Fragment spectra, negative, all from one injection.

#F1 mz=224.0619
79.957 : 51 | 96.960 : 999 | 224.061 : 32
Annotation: Likely multiply charged ion. This ion alone may not settle the call. Observed at 2.2 min. CE 35.

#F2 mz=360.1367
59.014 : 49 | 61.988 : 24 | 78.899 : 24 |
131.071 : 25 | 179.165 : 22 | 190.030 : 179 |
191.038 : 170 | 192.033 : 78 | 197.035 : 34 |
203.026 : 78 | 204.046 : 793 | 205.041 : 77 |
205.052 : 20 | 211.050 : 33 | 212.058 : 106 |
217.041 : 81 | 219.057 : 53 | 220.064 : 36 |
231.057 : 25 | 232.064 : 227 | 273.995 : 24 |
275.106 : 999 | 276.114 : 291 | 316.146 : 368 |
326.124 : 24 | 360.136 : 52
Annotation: Tentatively Levofloxacin, CC1COc2c(N3CCN(C)CC3)c(F)cc3c(=O)c(C(=O)O)cn1c23 (C18H20FN3O4, [M-H]-). Class: Quinolines and derivatives. Observed at 2.2 min. CE 35.
Assigned peaks: m/z 59.014 C2H3O2-; m/z 190.030 C10H5FNO2-; m/z 191.038 C10H6FNO2-•; m/z 204.046 C11H7FNO2-; m/z 205.041 C10H6FN2O2-; m/z 212.058 C12H8N2O2-•; m/z 217.041 C11H6FN2O2-; m/z 219.057 C11H8FN2O2-; m/z 232.064 C12H9FN2O2-•; m/z 275.106 C14H14FN3O2-•; m/z 276.114 C14H15FN3O2- (C4H4O2 lost); m/z 316.146 C17H19FN3O2- (CO2 lost); m/z 360.136 precursor
Candidates for C18H20FN3O4 [M-H]-, with the chance of each: Levofloxacin, CC1COc2c(N3CCN(C)CC3)c(F)cc3c(=O)c(C(=O)O)cn1c23 (0.64); CC1CN(c2c(F)cc3c(=O)c(C(=O)O)cn(C4CC4)c3c2O)CCN1 (0.07); CC1CN(c2c(F)cc3c(=O)c(C(=O)O)cn4c3c2OCC4C)CCN1 (0.06); something else (0.23)

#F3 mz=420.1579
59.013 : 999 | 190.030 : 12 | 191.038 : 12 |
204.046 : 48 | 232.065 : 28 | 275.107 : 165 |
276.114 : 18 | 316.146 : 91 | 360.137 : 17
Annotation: Tentatively Levofloxacin, CC1COc2c(N3CCN(C)CC3)c(F)cc3c(=O)c(C(=O)O)cn1c23 (C18H20FN3O4, [M+CH3COO]-). Class: Quinolines and derivatives. Observed at 2.2 min. CE 35.
Assigned peaks: m/z 59.013 C2H3O2-; m/z 204.046 C11H7FNO2-
Candidates for C18H20FN3O4 [M+CH3COO]-, with the chance of each: Levofloxacin, CC1COc2c(N3CCN(C)CC3)c(F)cc3c(=O)c(C(=O)O)cn1c23 (0.56); CC1CN(c2c(F)cc3c(=O)c(C(=O)O)cn(C4CC4)c3c2O)CCN1 (0.09); CC1CN(c2cc3c(c(O)c2F)c(=O)c(C(=O)O)cn3C2CC2)CCN1 (0.06); CC1CN(c2c(F)cc3c(=O)c(C(=O)O)cn4c3c2OCC4C)CCN1 (0.05); something else (0.24)

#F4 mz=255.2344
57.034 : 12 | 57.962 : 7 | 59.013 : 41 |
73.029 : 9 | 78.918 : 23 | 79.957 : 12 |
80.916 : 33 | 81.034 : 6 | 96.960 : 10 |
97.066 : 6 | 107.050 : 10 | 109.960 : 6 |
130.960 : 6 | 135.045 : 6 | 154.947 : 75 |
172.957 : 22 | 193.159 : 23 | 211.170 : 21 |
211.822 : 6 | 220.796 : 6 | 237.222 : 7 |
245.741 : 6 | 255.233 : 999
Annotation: Small ions: 97.066 C6H9O-, 73.029 C3H5O2-, 59.013 C2H3O2-, 57.034 C3H5O-. No formula scored well. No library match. Observed at 2.3 min. CE 35.

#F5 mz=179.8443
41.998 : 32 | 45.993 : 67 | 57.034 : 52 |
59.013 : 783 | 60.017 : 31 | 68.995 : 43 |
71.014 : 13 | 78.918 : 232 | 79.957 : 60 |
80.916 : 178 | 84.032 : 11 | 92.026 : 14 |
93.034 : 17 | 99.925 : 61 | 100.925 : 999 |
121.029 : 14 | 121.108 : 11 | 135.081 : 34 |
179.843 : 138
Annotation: No formula scored well. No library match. Observed at 2.6 min. CE 35.

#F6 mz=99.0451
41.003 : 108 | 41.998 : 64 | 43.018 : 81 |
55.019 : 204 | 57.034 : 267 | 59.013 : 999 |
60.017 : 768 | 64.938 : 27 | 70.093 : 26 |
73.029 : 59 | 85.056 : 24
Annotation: Ion C5H7O2-, likely [M-H]- of C5H8O2; structure open. Observed at 2.9 min. CE 35.
Assigned peaks: m/z 41.003 C2HO- (C3H6O lost); m/z 43.018 C2H3O- (C3H4O lost); m/z 55.019 C3H3O- (C2H4O lost); m/z 57.034 C3H5O- (C2H2O lost); m/z 59.013 C2H3O2- (C3H4 lost); m/z 73.029 C3H5O2- (C2H2 lost)
Candidates for C5H8O2 [M-H]-, with the chance of each: Methyl methacrylate, C=C(C)C(=O)OC (0.16); Allyl acetate, C=CCOC(C)=O (0.09); CCC(=O)C(C)=O (0.08); Isopropenyl acetate, C=C(C)OC(C)=O (0.05); Gamma-Valerolactone, CC1CCC(=O)O1 (0.04); something else (0.58)

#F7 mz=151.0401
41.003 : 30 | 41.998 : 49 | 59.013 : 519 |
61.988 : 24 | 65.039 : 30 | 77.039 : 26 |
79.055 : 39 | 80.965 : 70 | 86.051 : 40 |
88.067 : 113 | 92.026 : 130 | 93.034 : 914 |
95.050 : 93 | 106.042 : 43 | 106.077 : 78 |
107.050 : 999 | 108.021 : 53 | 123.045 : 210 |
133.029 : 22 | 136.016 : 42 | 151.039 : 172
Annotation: Tentatively Phenoxyacetic acid, O=C(O)COc1ccccc1 (C8H8O3, [M-H]-). Observed at 3.0 min. CE 35.
Assigned peaks: m/z 59.013 C2H3O2- (C6H4O lost); m/z 92.026 C6H4O-•; m/z 93.034 C6H5O- (C2H2O2 lost); m/z 95.050 C6H7O- (C2O2 lost); m/z 107.050 C7H7O- (CO2 lost); m/z 123.045 C7H7O2- (CO lost); m/z 151.039 precursor
Candidates for C8H8O3 [M-H]-, with the chance of each: Phenoxyacetic acid, O=C(O)COc1ccccc1 (0.66); 2,4'-dihydroxyacetophenone, O=C(CO)c1ccc(O)cc1 (0.04); something else (0.30)

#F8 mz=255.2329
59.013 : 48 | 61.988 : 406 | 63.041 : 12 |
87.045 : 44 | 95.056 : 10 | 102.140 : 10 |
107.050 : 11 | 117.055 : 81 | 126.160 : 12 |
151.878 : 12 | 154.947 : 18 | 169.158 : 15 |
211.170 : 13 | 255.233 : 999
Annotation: Composition C16H31O2-; not identified further. May be an in-source fragment. Observed at 3.5 min. CE 35.

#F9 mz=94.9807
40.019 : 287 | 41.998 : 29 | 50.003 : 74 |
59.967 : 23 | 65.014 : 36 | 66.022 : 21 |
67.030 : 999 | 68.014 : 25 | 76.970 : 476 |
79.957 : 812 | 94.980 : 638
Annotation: Composition CH3O3S-; not identified further. May be an in-source fragment. The spectrum may be mixed. Observed at 5.0 min. CE 35.
Assigned peaks: m/z 76.970 CHO2S- (H2O lost); m/z 94.980 precursor

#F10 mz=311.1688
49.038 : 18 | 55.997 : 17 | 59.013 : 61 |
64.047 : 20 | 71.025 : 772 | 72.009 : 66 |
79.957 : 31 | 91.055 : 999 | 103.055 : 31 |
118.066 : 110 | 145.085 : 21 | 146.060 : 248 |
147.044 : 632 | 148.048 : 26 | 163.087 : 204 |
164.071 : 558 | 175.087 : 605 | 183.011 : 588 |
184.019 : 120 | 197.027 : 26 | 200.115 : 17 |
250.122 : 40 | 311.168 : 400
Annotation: Composition C17H27O3S-; not identified further. This scan alone may not settle the call. The spectrum may be mixed. Observed at 5.2 min. CE 35.

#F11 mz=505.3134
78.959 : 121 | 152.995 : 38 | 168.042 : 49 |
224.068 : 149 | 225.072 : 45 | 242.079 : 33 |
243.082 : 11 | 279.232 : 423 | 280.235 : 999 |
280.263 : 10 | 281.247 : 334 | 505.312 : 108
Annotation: Ion C25H47NO7P-, likely [M-H]- of C25H48NO7P; structure open. Class: Glycerophospholipids. The selected precursor is its M+1 isotope peak. Observed at 5.5 min. CE 35.

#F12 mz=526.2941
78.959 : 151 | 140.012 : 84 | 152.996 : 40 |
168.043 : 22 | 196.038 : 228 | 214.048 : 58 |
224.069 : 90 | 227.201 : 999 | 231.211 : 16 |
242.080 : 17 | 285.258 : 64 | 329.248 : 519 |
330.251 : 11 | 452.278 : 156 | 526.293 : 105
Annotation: Best ion formula, uncertain: C27H45NO7P-. The spectrum may be mixed. Observed at 5.6 min. CE 35.
Assigned peaks: m/z 78.959 O3P-; m/z 140.012 C2H7NO4P-; m/z 196.038 C5H11NO5P-; m/z 214.048 C5H13NO6P-; m/z 224.069 C7H15NO5P-; m/z 227.201 C14H27O2-; m/z 285.258 C21H33-; m/z 526.293 precursor

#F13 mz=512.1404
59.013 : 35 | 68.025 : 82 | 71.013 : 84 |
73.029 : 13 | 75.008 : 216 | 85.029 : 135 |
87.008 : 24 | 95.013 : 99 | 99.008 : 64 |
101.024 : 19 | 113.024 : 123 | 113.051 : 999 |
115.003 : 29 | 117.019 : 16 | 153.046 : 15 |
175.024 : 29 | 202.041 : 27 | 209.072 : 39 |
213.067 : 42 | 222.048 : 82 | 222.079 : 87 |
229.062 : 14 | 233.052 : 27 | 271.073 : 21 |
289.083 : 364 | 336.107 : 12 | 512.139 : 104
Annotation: Small ions: 113.024 C5H5O3-, 99.008 C4H3O3-, 95.013 C5H3O2-, 85.029 C4H5O2-, 75.008 C2H3O3-, 71.013 C3H3O2-, 68.025 C2H2N3-. No formula scored well. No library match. Observed at 5.9 min. CE 35.

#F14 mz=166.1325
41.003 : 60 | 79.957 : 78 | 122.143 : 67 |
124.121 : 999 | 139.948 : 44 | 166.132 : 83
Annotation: Precursor loses C2H2O to 124.121. No formula scored well. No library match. Observed at 5.9 min. CE 35.

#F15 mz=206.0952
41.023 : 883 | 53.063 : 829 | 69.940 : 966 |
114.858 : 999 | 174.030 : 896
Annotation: Best ion formula, uncertain: C9H17ClNO2-. This ion alone may not settle the call. Much of the strong signal is not assigned to this ion. Observed at 6.1 min. CE 35.

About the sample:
Organism or sample type: Homo sapiens
Acquired on: Thermo Orbitrap Fusion Lumos Tribrid
Clinical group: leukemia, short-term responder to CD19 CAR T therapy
Material: bone marrow serum
Method: HILIC negative
Time: day 28 after CAR T infusion
Treatment: CD19 CAR T cell therapy
This injection: outcome: Short term responders
Project: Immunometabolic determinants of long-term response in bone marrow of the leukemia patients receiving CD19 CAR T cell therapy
